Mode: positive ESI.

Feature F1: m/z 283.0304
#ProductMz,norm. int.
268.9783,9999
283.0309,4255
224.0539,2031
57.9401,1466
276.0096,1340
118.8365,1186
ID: Reads as inorganic or metal-containing ion. (p = 0.65). Eluted at 39 s.

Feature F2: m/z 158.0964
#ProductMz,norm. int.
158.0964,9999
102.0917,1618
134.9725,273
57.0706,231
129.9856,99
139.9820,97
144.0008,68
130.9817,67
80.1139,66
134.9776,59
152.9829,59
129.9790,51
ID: Low-mass fragments fit 57.0706 C4H9+. Eluted at 58 s.

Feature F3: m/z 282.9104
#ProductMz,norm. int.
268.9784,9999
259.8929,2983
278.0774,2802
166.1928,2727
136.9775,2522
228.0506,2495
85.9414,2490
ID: Reads as inorganic or metal-containing ion. (p = 0.65). Eluted at 24 s.

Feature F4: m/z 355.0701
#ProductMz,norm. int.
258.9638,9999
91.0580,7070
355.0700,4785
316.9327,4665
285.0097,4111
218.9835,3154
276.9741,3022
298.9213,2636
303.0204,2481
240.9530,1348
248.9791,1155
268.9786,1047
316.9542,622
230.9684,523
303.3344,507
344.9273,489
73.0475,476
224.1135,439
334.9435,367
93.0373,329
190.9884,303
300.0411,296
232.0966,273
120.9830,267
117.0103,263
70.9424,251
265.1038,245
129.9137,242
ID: Reads as inorganic or metal-containing ion. (p = 0.65). Eluted at 40 s.

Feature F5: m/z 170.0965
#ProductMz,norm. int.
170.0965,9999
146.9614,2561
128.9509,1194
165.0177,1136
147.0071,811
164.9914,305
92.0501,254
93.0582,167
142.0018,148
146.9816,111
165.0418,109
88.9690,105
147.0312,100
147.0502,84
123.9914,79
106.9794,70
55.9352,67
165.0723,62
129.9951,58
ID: Ion formula probably C12H12N+. A better scan would help confirm this. Eluted at 41 s.

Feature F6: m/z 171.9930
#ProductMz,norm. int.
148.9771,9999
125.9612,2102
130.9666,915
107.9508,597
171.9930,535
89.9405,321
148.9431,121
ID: Reads as inorganic or metal-containing ion. (p = 0.80). Eluted at 29 s.

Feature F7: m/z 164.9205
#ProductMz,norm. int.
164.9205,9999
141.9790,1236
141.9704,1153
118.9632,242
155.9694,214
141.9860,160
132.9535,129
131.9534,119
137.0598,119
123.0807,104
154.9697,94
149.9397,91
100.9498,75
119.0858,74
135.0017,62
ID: Reads as inorganic or metal-containing ion. (p = 0.65). Eluted at 54 s.

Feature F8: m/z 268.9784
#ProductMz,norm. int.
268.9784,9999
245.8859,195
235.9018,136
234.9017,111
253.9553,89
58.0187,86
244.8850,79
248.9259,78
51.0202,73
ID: Reads as inorganic or metal-containing ion. (p = 0.65). Eluted at 19 s.

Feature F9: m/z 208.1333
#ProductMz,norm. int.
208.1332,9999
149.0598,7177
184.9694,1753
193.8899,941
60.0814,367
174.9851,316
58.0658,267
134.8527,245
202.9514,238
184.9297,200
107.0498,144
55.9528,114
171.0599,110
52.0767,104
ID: Mass differences fit C3H9N to 149.0598. Ion formula probably C12H18NO2+. This spectrum alone may not be enough to confirm it. (p = 0.83). Eluted at 49 s.
Structure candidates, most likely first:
  C[N+](C)(C)Cc1ccc(CC(=O)O)cc1 as [M]+ (in silico): 7%
  Phenylalanine betaine, C[N+](C)(C)C(Cc1ccccc1)C(=O)[O-] as [M]+: 4%
  other: 89%

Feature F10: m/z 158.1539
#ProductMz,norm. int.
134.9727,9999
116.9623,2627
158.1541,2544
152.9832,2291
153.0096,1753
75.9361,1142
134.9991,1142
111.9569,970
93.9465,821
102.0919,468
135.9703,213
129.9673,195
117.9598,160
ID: The ion is C9H20NO+. A better scan would help confirm this. Much of the strong signal is not assigned to this ion. Eluted at 40 s.

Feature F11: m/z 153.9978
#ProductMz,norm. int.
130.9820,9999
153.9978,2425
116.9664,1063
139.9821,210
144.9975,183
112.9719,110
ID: Reads as inorganic or metal-containing ion. (p = 0.80). Eluted at 53 s.

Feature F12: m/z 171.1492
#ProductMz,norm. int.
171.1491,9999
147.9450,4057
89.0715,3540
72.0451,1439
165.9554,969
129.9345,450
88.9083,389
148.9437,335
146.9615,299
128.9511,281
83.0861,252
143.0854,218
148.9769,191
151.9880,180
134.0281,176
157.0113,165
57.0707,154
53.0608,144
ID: C9H19N2O+; most likely C9H18N2O as [M+H]+. No structure assigned. Eluted at 53 s.

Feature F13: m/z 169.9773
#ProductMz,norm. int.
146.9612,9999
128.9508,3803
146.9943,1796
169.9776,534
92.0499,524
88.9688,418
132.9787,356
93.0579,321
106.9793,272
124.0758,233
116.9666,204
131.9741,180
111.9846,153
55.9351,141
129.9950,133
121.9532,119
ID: Reads as inorganic or metal-containing ion. (p = 0.80). Eluted at 56 s.

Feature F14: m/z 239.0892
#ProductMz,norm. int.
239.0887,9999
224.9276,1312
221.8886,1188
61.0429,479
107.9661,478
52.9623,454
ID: Ion formula probably C10H16NaO5+. Another ion of the same compound would help confirm this. Eluted at 50 s.

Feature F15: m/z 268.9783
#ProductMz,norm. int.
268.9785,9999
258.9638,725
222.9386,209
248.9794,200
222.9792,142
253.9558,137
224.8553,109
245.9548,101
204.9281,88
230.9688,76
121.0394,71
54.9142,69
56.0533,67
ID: Reads as inorganic or metal-containing ion. (p = 0.65). Eluted at 40 s.

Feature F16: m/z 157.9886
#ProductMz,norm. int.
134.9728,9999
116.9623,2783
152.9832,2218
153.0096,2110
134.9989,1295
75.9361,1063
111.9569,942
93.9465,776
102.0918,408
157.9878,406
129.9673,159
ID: Reads as calcium adduct ion (CaC5H5NONa+). (p = 0.72). Eluted at 40 s.

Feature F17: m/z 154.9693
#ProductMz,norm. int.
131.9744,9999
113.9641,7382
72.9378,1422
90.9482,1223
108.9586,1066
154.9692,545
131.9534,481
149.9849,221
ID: Reads as inorganic or metal-containing ion. (p = 0.80). Eluted at 30 s.

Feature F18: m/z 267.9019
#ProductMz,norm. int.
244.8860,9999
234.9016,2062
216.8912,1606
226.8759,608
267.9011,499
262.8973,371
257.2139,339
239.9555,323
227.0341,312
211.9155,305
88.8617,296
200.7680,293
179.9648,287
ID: Reads as inorganic or metal-containing ion. (p = 0.80). Eluted at 26 s.

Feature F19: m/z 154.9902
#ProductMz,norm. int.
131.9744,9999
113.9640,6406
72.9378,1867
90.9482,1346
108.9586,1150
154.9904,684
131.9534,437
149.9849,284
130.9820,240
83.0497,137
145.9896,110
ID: Reads as inorganic or metal-containing ion. (p = 0.80). Eluted at 50 s.

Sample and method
Mass spectrometer: Orbitrap QExactive HF
Preparation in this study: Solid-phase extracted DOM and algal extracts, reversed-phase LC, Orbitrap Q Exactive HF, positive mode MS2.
This injection: run type: standard
Dataset: DOM Interlab-LCMS 2021 - lab15
MassIVE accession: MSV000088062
